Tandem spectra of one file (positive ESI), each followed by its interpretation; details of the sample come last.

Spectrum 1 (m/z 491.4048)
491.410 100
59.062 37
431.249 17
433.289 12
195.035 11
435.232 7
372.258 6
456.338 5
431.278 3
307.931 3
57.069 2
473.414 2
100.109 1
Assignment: Composition C26H55N2O6+; not identified further. This ion alone may not settle the call. tR 3.4 min.

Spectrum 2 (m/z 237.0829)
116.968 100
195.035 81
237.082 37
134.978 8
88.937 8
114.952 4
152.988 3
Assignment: Probably not a sample metabolite as such: calcium adduct ion, CaC8H21O3S+. tR 3.4 min.

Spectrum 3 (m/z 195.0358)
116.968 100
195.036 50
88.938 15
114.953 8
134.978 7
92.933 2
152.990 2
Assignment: Reads as inorganic or metal-containing ion. tR 3.5 min.

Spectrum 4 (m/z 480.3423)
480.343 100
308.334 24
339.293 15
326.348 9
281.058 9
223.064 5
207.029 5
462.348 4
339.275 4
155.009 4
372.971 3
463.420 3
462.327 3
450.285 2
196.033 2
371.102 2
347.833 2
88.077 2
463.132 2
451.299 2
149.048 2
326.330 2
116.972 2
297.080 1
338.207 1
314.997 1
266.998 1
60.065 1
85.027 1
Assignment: Composition C24H51NO6P+; not identified further. This scan alone may not settle the call. tR 3.5 min.

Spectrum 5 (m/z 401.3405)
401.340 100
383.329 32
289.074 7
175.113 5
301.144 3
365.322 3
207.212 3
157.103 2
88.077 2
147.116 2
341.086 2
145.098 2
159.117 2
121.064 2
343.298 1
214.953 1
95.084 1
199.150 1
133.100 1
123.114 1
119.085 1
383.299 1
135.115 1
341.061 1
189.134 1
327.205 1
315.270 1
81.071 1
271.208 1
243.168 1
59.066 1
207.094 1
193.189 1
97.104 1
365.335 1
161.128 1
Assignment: Composition C27H45O2+; not identified further. This scan alone may not settle the call. tR 3.5 min.

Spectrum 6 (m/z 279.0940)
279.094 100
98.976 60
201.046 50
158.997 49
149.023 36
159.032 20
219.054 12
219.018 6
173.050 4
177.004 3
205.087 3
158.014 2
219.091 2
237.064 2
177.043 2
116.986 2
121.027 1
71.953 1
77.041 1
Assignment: Composition C18H16OP+; not identified further. Some main peaks are unassigned, so the spectrum may be mixed. tR 3.6 min.

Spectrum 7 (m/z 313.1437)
149.024 100 C8H5O3+ (C11H16O lost)
91.055 60 C7H7+
205.087 53 C12H13O3+ (C7H8O lost)
313.142 27 C19H21O4+ (precursor)
119.084 13
59.063 6
181.088 6 C10H13O3+ (C9H8O lost)
118.085 4
253.146 2
Assignment: Likely Benzyl butyl phthalate, CCCCOC(=O)c1ccccc1C(=O)OCc1ccccc1 or a close isomer (C19H20O4, [M+H]+). Likely class: Benzene and substituted derivatives. tR 3.6 min.
Ranked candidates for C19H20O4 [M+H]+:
Benzyl butyl phthalate, CCCCOC(=O)c1ccccc1C(=O)OCc1ccccc1 44%
other 56%

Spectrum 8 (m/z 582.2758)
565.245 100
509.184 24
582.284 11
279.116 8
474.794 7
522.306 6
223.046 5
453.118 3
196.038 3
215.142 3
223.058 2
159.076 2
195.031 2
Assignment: Tentative composition C29H46NO7P2+. tR 3.6 min.

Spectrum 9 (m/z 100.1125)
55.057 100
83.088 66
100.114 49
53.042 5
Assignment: Composition C6H14N+; not identified further. tR 3.6 min.

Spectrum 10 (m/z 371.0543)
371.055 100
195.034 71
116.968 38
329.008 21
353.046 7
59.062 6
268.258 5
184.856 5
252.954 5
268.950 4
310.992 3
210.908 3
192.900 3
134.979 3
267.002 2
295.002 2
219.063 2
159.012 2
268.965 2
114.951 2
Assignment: Reads as metal adduct ion. tR 3.6 min.

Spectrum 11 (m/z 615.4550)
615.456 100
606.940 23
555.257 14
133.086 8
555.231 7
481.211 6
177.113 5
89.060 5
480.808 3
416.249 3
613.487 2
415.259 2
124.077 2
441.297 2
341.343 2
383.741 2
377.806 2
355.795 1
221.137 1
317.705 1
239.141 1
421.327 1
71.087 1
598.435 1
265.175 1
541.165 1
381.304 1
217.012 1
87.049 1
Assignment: Fragments with one fitting formula: 124.077 C7H10NO+, 89.060 C4H9O2+. Formula: undetermined. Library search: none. tR 3.6 min.

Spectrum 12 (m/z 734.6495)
359.315 100 C21H43O4+
341.304 59 C21H41O3+
376.341 46 C21H46NO4+
267.268 13 C18H35O+
285.278 2
Assignment: Tentatively the lipid MG 18:0 (C21H42O4, [2M+NH4]+). This ion alone may not settle the call. tR 3.7 min.

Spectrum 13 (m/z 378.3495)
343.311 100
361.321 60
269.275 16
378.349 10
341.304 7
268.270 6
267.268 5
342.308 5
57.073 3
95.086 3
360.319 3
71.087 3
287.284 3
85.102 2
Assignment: Formula candidates: C23H44N3O+, score 0.77. The first would be C23H43N3O as [M+H]+. Under C23H44N3O+: fragments: 361.321 C23H41N2O+, 343.311 C23H39N2+. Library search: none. tR 3.7 min.

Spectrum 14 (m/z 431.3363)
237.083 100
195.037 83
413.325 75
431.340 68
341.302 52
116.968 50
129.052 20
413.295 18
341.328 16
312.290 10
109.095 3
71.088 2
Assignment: Tentative composition C24H47O6+. tR 3.7 min.

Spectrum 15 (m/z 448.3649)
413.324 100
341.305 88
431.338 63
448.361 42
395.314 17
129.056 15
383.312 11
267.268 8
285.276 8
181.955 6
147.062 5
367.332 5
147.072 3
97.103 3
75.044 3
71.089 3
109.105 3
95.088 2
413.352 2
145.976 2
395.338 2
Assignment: Losses from the precursor: NH3 to 431.338. Fragments with one fitting formula: 129.056 C6H9O3+. Formula: undetermined. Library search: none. tR 3.7 min.

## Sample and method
Sample origin: Mus musculus
This injection: genotype: wild type; strain: BTBR; time: 36 weeks of age; method: QTOF positive mode; treatment: control diet; material: sciatic nerve
Dataset: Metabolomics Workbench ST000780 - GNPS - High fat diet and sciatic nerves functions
